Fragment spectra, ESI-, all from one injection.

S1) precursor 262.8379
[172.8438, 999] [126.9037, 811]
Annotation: Reads as inorganic or metal-containing ion. Estimated probability 0.80. It comes off at 27 s.

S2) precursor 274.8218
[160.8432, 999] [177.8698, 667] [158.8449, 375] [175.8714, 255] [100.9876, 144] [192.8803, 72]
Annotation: Reads as inorganic or metal-containing ion. Estimated probability 0.80. It comes off at 27 s.

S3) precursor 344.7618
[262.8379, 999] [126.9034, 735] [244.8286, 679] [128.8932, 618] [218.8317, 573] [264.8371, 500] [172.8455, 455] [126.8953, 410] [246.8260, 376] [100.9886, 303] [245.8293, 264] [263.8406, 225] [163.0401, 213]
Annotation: Reads as inorganic or metal-containing ion. A better scan would help confirm this. Estimated probability 0.78. It comes off at 29 s.

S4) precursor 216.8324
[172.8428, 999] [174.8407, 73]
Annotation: Ion formula probably C2HBr2O2-. The selected precursor is its M+2 isotope peak. It comes off at 30 s.

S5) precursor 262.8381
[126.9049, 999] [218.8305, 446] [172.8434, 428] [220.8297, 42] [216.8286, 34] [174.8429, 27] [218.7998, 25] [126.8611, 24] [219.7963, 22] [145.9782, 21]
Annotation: Reads as inorganic or metal-containing ion. Estimated probability 0.80. It comes off at 30 s.

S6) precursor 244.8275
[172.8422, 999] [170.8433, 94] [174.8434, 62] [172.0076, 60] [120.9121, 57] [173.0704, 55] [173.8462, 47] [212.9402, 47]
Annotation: Reads as inorganic or metal-containing ion. Estimated probability 0.80. It comes off at 30 s.

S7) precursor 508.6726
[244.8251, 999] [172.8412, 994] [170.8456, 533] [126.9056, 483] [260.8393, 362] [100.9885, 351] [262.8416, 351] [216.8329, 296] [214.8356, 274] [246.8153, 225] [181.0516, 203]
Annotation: Reads as inorganic or metal-containing ion. Estimated probability 0.80. It comes off at 31 s.

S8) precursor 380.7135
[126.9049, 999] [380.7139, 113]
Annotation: Reads as inorganic or metal-containing ion. A better scan would help confirm this. Estimated probability 0.77. It comes off at 34 s.

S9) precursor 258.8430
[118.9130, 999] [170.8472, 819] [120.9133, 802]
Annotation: Reads as inorganic or metal-containing ion. Estimated probability 0.80. It comes off at 37 s.

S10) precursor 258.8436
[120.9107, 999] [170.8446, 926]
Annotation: Reads as inorganic or metal-containing ion. A better scan would help confirm this. Estimated probability 0.78. It comes off at 39 s.

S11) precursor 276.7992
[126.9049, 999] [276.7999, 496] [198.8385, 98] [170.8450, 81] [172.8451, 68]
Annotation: Reads as inorganic or metal-containing ion. Estimated probability 0.80. It comes off at 40 s.

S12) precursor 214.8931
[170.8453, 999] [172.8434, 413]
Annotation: Reads as inorganic or metal-containing ion. A better scan would help confirm this. Estimated probability 0.75. It comes off at 46 s.

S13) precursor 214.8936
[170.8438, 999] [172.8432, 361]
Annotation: Reads as inorganic or metal-containing ion. A better scan would help confirm this. Estimated probability 0.78. It comes off at 47 s.

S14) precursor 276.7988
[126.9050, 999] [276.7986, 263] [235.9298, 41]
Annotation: Reads as inorganic or metal-containing ion. A better scan would help confirm this. Estimated probability 0.78. It comes off at 49 s.

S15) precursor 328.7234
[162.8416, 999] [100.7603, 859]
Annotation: Reads as inorganic or metal-containing ion. A better scan would help confirm this. Estimated probability 0.78. It comes off at 288 s.

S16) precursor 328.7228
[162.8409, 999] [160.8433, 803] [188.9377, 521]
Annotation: Reads as inorganic or metal-containing ion. Estimated probability 0.80. It comes off at 291 s.

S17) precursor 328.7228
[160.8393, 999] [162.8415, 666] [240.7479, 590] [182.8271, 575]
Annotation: Reads as inorganic or metal-containing ion. A better scan would help confirm this. Estimated probability 0.78. It comes off at 293 s.

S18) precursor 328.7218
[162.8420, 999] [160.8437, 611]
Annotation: Reads as inorganic or metal-containing ion. A better scan would help confirm this. Estimated probability 0.77. It comes off at 295 s.

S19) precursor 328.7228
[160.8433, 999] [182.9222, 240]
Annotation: Reads as inorganic or metal-containing ion. A better scan would help confirm this. Estimated probability 0.78. It comes off at 296 s.

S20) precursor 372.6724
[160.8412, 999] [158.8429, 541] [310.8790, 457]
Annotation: Reads as inorganic or metal-containing ion. A better scan would help confirm this. Estimated probability 0.78. It comes off at 298 s.

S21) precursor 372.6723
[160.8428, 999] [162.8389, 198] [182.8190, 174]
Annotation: Reads as inorganic or metal-containing ion. A better scan would help confirm this. Estimated probability 0.78. It comes off at 300 s.

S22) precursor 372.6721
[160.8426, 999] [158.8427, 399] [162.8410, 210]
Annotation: Reads as inorganic or metal-containing ion. A better scan would help confirm this. Estimated probability 0.78. It comes off at 301 s.

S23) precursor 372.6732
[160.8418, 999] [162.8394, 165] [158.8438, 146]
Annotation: Reads as inorganic or metal-containing ion. A better scan would help confirm this. Estimated probability 0.78. It comes off at 302 s.

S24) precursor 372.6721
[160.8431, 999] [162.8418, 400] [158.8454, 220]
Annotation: Reads as inorganic or metal-containing ion. A better scan would help confirm this. Estimated probability 0.78. It comes off at 304 s.

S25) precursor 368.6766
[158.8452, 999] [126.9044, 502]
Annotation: Reads as inorganic or metal-containing ion. A better scan would help confirm this. Estimated probability 0.78. It comes off at 305 s.

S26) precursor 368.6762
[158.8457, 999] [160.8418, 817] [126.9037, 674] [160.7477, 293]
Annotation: Reads as inorganic or metal-containing ion. A better scan would help confirm this. Estimated probability 0.78. It comes off at 306 s.

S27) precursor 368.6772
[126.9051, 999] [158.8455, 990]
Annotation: Reads as inorganic or metal-containing ion. A better scan would help confirm this. Estimated probability 0.78. It comes off at 307 s.

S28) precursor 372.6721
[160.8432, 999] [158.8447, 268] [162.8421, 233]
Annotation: Reads as inorganic or metal-containing ion. A better scan would help confirm this. Estimated probability 0.78. It comes off at 310 s.

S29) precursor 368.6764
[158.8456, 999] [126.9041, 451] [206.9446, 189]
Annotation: Reads as inorganic or metal-containing ion. A better scan would help confirm this. Estimated probability 0.78. It comes off at 310 s.

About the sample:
Organism or sample type: Asparagopsis taxiformis
MS platform: Bruker timsTOF
Preparation in this study: Freeze-dried biomass extracted with DCM:MeOH 2:1, fractionated by VLC (B', D', F', H', I'); Kinetex C18 reversed phase, water/acetonitrile with formic acid gradient, timsTOF Pro 2, negative ESI, DDA.
This injection: sampling year: 2021; material: gametophyte thalli; time: Summer; site: Shikmona; month: 8
Project: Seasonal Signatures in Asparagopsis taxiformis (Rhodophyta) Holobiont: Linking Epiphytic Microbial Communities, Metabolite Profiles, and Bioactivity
